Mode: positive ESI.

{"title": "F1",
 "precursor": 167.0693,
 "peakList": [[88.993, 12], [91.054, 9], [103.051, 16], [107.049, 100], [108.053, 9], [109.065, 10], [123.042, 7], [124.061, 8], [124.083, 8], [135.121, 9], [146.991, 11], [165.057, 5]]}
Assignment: Ion formula probably C9H11O3+. Retention time: 6.0 min.
Chance of each structure for C9H10O3 [M+H]+: 3-(4-hydroxyphenyl)propionic acid, O=C(O)CCc1ccc(O)cc1: 0.21 | other: 0.79
Peak formulas, by exact mass: 109.065 = C7H9O+ | 107.049 = C7H7O+ | 91.054 = C7H7+

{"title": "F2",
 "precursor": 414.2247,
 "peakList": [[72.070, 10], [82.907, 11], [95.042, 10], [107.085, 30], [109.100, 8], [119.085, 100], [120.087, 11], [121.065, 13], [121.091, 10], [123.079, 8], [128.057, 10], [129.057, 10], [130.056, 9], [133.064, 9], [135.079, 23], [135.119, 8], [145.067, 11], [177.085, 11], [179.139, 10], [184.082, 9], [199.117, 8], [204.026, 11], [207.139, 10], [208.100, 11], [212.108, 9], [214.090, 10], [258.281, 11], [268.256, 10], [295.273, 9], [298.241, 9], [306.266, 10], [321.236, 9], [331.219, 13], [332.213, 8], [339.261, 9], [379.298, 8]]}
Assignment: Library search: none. Formula: undetermined. Fragments with one fitting formula: 121.065 C8H9O+, 119.085 C9H11+, 107.085 C8H11+. Retention time: 6.4 min.

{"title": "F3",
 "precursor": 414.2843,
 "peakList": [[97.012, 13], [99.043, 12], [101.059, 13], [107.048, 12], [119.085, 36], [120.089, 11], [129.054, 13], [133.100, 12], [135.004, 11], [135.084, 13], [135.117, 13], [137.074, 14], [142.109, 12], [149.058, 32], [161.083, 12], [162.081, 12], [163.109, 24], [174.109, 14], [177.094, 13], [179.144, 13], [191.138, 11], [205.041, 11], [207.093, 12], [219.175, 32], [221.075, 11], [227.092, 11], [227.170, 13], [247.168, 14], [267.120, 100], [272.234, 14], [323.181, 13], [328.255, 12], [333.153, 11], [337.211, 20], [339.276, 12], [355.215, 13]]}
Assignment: Ion formula probably C22H40NO6+. Much of the strong signal is not assigned to this ion. Retention time: 5.2 min.

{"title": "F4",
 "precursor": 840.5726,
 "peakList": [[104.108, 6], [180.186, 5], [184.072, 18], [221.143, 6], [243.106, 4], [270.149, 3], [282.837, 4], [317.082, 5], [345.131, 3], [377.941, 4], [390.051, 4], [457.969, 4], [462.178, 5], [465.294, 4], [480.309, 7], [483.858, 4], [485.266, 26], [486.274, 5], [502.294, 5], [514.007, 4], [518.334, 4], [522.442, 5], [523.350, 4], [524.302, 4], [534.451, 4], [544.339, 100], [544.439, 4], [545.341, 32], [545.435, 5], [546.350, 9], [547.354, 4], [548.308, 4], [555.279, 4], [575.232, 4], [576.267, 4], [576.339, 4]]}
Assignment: Ion formula probably C46H83NO10P+. Retention time: 6.4 min.
Peak formulas, by exact mass: 544.339 = C28H51NO7P+ | 534.451 = C33H60NO4+ | 502.294 = C25H45NO7P+ | 485.266 = C25H42O7P+ | 480.309 = C23H47NO7P+ | 184.072 = C9H12O4+•

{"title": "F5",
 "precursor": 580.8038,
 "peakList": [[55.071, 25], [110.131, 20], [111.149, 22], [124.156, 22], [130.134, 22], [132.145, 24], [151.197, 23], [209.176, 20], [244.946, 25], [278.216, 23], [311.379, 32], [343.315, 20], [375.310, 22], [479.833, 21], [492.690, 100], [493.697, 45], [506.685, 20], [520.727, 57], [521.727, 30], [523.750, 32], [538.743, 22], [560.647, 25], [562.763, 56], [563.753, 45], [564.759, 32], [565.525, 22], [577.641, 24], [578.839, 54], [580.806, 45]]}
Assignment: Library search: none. Formula: undetermined. Mass differences fit C3H9N to 521.727. Fragments with one fitting formula: 130.134 C6H16N3+. Retention time: 12.1 min.

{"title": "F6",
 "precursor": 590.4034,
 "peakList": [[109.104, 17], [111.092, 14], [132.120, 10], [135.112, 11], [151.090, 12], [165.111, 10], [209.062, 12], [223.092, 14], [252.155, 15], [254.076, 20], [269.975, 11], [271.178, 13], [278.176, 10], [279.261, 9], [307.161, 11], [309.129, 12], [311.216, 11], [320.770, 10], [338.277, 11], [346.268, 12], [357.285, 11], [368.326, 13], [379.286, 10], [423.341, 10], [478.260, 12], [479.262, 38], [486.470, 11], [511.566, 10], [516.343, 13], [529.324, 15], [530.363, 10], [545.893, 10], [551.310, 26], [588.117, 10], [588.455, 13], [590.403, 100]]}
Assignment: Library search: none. Formula: undetermined. Fragments with one fitting formula: 135.112 C5H15N2O2+, 111.092 C6H11N2+. Retention time: 8.8 min.

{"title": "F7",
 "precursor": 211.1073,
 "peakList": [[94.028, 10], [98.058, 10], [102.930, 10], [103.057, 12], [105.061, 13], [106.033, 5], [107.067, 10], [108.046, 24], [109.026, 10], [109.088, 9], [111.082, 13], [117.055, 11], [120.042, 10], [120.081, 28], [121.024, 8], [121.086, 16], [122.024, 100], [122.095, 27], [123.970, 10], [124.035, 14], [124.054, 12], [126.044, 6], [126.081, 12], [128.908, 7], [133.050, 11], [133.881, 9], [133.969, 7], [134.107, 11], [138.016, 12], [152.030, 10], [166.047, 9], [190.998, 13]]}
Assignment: Ion C10H15N2O3+, likely [M+H]+ of C10H14N2O3; structure open. Retention time: 2.4 min.

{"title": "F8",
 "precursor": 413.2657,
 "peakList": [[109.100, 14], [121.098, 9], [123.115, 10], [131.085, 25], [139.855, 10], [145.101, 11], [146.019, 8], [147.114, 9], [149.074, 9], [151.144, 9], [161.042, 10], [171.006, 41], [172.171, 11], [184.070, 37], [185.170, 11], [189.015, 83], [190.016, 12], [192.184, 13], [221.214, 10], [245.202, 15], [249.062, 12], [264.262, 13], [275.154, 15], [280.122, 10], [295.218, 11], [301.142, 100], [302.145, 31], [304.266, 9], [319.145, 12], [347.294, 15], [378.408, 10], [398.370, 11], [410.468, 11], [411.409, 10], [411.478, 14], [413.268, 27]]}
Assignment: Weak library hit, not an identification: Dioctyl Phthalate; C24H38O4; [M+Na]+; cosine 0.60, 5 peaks. Formula: undetermined. Fragments with one fitting formula: 145.101 C11H13+, 131.085 C10H11+. Retention time: 9.0 min.

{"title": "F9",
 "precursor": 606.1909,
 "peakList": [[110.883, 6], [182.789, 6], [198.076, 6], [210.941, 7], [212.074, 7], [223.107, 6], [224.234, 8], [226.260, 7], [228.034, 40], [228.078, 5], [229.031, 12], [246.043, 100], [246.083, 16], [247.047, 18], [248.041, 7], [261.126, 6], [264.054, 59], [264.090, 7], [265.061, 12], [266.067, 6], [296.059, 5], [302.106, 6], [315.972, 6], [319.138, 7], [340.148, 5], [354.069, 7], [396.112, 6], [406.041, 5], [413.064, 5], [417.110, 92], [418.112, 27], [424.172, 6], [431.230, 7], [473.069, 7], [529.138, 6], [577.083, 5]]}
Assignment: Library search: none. Candidate ion formulas, none certain: C20H37N3O16P+ (87% of fragment height). Retention time: 4.0 min.

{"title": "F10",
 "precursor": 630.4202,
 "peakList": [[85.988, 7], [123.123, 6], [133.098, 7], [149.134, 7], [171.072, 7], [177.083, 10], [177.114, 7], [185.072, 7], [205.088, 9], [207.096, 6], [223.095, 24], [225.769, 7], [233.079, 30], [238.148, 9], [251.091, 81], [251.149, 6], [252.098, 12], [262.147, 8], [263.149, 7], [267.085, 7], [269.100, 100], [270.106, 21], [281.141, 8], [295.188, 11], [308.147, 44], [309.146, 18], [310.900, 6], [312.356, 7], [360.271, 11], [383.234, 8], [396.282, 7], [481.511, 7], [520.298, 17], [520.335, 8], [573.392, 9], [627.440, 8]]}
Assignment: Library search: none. Formula: undetermined. Retention time: 8.2 min.

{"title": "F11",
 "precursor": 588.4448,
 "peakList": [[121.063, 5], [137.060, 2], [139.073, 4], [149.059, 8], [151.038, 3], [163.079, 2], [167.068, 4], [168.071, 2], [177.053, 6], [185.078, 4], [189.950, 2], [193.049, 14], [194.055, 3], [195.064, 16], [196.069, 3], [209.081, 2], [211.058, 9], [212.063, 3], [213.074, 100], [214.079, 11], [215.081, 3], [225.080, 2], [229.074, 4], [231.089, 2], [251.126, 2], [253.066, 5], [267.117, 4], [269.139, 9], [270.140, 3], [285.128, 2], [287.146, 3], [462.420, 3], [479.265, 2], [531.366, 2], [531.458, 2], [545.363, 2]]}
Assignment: Ion C32H62NO8+, likely [M+NH4]+ of C32H58O8; structure open. Another ion of the same compound would help confirm this. Retention time: 9.3 min.
Peak formulas, by exact mass: 269.139 = C14H21O5+ | 213.074 = C10H13O5+ | 211.058 = C10H11O5+ | 195.064 = C10H11O4+ | 193.049 = C10H9O4+ | 149.059 = C9H9O2+

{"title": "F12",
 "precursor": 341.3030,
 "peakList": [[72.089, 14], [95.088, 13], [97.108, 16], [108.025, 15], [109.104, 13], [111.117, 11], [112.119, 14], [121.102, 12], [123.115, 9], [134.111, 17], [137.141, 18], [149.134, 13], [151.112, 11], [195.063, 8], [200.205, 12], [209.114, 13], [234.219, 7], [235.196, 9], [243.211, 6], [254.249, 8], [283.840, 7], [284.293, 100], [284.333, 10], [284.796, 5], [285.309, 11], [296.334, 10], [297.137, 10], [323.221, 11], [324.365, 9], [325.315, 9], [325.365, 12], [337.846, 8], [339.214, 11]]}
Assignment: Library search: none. Formula: undetermined. Fragments with one fitting formula: 121.102 C9H13+, 111.117 C8H15+. Retention time: 8.4 min.

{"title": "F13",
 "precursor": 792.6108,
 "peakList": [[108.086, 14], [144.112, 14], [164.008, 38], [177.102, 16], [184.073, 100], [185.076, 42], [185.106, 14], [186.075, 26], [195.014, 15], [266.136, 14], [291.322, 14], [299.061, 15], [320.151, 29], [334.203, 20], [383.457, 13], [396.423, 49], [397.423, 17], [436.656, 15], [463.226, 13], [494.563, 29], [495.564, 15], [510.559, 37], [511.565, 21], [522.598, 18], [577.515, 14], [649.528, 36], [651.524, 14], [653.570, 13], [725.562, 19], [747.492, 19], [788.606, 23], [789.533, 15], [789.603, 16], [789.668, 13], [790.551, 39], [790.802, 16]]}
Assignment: Ion formula probably C43H87NO9P+. Retention time: 10.3 min.

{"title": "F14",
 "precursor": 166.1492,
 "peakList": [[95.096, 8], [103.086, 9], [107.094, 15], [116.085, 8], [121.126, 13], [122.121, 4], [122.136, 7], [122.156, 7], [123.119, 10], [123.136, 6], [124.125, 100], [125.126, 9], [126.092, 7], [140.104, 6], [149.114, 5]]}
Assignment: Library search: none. Formula: undetermined. Mass differences fit CH3NO to 121.126. Retention time: 12.3 min.

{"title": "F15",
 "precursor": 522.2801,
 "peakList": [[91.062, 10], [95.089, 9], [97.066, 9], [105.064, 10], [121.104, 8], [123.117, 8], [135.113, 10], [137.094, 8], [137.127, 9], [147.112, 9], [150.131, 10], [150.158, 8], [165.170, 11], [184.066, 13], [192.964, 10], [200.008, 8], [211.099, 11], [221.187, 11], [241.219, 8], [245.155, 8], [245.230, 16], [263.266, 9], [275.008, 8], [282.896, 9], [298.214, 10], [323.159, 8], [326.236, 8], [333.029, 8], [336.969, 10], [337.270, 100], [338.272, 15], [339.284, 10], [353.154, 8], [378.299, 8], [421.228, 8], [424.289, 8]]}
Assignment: Ion formula probably C24H45NO9P+. This scan alone may not settle the call. Retention time: 5.8 min.

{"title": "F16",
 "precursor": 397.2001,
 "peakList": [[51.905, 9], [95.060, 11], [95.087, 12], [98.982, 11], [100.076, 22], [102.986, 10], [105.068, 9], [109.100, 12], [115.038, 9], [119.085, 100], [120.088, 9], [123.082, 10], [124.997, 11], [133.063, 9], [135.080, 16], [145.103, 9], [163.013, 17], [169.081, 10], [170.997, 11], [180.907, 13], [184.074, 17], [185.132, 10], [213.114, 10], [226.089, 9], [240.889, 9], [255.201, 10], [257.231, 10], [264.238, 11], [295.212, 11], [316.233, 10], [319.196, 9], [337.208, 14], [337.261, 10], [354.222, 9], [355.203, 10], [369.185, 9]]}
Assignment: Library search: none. Formula: undetermined. Fragments with one fitting formula: 119.085 C9H11+, 100.076 C5H10NO+, 95.060 C5H7N2+. Retention time: 6.5 min.

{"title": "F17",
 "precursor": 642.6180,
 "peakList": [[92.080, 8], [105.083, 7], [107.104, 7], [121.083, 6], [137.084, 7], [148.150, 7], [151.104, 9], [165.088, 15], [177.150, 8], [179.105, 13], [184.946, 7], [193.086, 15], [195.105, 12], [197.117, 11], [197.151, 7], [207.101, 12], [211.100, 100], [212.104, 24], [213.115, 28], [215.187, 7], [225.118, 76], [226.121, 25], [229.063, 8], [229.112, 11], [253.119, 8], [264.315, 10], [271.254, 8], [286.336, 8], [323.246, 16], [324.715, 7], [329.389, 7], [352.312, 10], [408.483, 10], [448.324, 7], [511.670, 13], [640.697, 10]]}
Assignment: Ion formula probably C43H80NO2+. Retention time: 10.2 min.

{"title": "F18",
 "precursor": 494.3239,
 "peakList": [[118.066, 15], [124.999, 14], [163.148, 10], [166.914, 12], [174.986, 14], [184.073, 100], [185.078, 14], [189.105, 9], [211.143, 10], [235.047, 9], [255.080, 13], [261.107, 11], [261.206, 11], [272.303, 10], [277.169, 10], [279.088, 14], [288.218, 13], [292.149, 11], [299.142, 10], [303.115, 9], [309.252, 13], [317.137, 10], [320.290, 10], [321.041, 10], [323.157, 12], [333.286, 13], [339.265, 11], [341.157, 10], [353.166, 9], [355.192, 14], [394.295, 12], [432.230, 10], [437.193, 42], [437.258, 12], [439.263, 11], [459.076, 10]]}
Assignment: Ion formula probably C24H49NO7P+. Retention time: 5.8 min.

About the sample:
Source given for the study: Pseudomonas aeruginosa group
Instrument: maXis
Study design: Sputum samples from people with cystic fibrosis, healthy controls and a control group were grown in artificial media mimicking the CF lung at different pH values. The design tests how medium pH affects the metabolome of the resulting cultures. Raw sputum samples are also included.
This injection: setting: pH 6.5; material: sputum culture in artificial CF medium
Project: WinCF pH Experiments
